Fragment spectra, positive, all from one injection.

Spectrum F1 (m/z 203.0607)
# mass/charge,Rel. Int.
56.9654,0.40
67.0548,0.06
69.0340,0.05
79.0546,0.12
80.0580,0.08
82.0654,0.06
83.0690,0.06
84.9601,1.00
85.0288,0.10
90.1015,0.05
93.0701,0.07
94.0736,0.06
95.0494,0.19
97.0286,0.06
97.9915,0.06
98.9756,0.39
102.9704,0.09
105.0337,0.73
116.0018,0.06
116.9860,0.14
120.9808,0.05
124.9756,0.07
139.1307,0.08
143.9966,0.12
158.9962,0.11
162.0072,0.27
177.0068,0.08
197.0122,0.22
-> Fragments with one fitting formula: 82.0654 C5H8N+, 69.0340 C4H5O+, 67.0548 C5H7+. RT = 392 s

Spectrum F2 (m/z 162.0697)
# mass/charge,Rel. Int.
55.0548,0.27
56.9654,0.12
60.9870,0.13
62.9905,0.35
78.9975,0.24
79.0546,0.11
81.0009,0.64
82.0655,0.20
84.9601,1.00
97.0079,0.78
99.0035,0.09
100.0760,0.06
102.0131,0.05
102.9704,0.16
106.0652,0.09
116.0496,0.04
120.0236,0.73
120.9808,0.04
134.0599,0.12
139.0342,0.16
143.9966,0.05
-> Mass differences fit C3H6 to 120.0236. Fragments with one fitting formula: 100.0760 C5H10NO+, 82.0655 C5H8N+, 55.0548 C4H7+. RT = 289 s

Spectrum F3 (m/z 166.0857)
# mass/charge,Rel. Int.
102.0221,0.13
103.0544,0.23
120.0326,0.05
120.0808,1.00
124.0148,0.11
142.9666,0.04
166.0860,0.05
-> Ion C9H12NO2+, likely [M+H]+ of C9H11NO2; structure open. A better scan would help confirm this. Estimated probability 0.82. RT = 302 s.
Annotated peaks: 166.0860 C9H12NO2+ (precursor) | 120.0808 C8H10N+ (CH2O2 lost) | 103.0544 C8H7+ (CH5NO2 lost)

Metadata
Organism: Arabidopsis thaliana
Acquired on: Q Exactive
Study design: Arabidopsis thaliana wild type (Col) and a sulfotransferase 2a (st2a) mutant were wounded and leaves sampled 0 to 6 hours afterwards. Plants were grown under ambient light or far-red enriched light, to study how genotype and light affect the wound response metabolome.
Setting: far-red enriched light
Method: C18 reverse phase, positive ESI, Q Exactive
Genotype: wild type (Col)
Time: 1 h after wounding
Treatment: wounding
Extract: methanol-water (1:1)
Material: leaves
Title: Athaliana WT mutant 0-6h positive mode
